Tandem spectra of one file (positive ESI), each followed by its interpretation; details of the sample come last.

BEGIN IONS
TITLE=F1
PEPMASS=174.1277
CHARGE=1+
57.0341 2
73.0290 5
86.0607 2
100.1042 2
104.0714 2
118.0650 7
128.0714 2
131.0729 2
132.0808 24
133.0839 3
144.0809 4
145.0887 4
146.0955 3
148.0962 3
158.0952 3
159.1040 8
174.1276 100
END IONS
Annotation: C12H16N+; most likely C12H15N as [M+H]+. No structure assigned. A better scan would help confirm this. Confidence 0.85. Retention time: 13.5 min.
Peaks:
  m/z 118.0650 C8H8N+ (C4H8 lost)
  m/z 132.0808 C9H10N+ (C3H6 lost)
  m/z 144.0809 C10H10N+ (C2H6 lost)
  m/z 159.1040 C11H13N+•
  m/z 174.1276 precursor
Candidates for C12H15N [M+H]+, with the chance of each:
  2,2,4-Trimethyl-1,2-dihydroquinoline, CC1=CC(C)(C)Nc2ccccc21 (0.35)
  other (0.65)

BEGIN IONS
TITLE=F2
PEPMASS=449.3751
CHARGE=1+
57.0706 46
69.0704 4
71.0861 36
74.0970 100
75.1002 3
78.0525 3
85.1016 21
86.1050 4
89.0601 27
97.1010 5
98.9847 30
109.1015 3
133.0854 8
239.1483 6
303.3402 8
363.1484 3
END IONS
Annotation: By mass alone: 89.0601 C4H9O2+, 85.1016 C6H13+. Retention time: 13.5 min.

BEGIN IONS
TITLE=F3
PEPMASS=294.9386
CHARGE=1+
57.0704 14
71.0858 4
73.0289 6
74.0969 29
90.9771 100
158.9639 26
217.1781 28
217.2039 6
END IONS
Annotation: Reads as inorganic or metal-containing ion. Confidence 0.80. Retention time: 13.5 min.

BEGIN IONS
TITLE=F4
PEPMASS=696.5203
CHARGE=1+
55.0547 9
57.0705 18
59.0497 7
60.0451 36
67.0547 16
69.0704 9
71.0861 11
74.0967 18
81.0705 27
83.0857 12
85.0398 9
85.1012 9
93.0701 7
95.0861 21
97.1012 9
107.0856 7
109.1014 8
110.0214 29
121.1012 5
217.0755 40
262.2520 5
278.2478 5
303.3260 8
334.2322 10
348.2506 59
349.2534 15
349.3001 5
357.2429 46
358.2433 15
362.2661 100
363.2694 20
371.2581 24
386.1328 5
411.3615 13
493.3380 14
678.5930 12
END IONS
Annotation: By mass alone: 109.1014 C8H13+, 107.0856 C8H11+, 97.1012 C7H13+, 95.0861 C7H11+, 93.0701 C7H9+, 85.1012 C6H13+, 85.0398 C3H5N2O+, 83.0857 C6H11+, 74.0967 C4H12N+, 69.0704 C5H9+, 67.0547 C5H7+, 55.0547 C4H7+. Retention time: 13.5 min.

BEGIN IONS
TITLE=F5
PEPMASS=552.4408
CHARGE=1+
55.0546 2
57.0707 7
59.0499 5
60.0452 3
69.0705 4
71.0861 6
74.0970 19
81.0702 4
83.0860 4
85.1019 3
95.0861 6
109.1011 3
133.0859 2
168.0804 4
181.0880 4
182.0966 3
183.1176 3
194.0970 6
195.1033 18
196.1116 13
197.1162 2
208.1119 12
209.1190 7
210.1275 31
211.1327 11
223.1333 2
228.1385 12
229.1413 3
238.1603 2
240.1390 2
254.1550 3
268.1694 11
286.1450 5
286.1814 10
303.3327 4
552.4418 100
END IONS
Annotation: By mass alone: 109.1011 C8H13+, 83.0860 C6H11+, 81.0702 C6H9+, 55.0546 C4H7+. Retention time: 13.5 min.

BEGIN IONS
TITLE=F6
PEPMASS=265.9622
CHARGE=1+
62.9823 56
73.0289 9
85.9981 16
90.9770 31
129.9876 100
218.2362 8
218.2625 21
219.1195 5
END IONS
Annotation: Reads as inorganic or metal-containing ion. Confidence 0.80. Retention time: 13.6 min.

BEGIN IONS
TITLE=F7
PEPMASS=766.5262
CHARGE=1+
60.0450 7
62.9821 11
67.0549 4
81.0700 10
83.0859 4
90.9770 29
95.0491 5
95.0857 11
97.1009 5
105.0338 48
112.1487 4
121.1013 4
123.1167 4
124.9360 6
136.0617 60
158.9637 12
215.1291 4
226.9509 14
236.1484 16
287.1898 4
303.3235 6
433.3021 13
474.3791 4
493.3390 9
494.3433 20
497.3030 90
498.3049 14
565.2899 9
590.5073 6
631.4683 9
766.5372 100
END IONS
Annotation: By mass alone: 136.0617 C5H6N5+, 97.1009 C7H13+, 95.0857 C7H11+, 95.0491 C6H7O+, 81.0700 C6H9+. Retention time: 13.6 min.

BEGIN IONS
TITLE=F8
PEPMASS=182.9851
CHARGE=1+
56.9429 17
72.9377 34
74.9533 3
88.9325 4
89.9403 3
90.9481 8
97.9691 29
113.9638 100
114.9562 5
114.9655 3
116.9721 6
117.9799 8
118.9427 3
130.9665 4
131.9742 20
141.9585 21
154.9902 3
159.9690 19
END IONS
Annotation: Reads as inorganic or metal-containing ion. Confidence 0.80. Retention time: 13.6 min.

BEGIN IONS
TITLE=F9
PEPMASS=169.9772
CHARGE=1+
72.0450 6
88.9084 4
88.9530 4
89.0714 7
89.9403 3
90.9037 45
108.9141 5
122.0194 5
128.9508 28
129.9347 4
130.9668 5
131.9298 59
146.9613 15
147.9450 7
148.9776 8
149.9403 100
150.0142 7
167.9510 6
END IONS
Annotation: Reads as inorganic or metal-containing ion. Confidence 0.80. Retention time: 13.6 min.

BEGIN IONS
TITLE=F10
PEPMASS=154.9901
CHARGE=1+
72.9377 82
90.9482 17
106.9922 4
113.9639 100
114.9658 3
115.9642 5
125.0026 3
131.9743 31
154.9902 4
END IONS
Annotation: Reads as inorganic or metal-containing ion. Confidence 0.80. Retention time: 13.6 min.

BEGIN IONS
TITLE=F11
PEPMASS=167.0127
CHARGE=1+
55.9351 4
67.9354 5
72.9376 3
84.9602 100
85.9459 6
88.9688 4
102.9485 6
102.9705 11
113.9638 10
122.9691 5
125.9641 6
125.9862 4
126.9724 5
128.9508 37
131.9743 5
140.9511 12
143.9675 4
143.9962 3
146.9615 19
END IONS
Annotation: Reads as inorganic or metal-containing ion. Confidence 0.65. Retention time: 13.6 min.

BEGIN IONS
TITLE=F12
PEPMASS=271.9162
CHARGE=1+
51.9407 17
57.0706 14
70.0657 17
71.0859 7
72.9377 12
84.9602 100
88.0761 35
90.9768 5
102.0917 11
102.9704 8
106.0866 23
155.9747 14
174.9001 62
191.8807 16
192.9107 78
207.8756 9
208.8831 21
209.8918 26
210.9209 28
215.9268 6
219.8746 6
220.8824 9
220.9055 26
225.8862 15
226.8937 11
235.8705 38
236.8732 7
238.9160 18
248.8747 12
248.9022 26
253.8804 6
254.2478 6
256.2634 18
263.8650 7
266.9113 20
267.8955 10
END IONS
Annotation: Reads as inorganic or metal-containing ion. Confidence 0.80. Retention time: 13.6 min.

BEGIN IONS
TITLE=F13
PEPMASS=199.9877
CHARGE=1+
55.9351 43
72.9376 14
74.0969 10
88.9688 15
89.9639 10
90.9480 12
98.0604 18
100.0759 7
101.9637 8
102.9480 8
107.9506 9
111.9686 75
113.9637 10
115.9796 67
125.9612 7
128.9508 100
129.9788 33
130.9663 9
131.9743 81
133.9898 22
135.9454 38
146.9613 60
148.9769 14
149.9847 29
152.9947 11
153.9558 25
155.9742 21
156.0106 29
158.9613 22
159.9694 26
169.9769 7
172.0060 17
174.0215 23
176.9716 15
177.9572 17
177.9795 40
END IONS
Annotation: Reads as inorganic or metal-containing ion. Confidence 0.80. Retention time: 13.7 min.

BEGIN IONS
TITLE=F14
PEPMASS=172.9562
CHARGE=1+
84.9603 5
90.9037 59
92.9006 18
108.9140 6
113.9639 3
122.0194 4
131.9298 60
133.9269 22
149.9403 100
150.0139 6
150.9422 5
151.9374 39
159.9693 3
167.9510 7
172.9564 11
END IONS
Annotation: Reads as inorganic or metal-containing ion. Confidence 0.80. Retention time: 13.7 min.

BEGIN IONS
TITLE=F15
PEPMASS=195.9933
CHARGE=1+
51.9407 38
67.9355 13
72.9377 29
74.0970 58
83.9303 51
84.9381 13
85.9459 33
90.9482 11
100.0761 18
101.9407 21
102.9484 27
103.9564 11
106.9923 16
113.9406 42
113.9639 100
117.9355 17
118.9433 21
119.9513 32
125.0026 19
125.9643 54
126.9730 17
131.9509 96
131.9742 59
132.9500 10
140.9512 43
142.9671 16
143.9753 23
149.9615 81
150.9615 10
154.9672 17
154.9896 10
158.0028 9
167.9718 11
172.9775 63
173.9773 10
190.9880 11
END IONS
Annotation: Reads as inorganic or metal-containing ion. Confidence 0.80. Retention time: 13.7 min.

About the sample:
Source given for the study: environmental samples
Instrument: Q Exactive HF
Preparation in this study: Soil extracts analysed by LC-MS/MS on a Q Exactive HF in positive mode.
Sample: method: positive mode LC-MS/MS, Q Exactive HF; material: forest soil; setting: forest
Title: Tuebingen Forest Soil Meta-Metabolome
Keywords: Soil, Meta-Metabolome
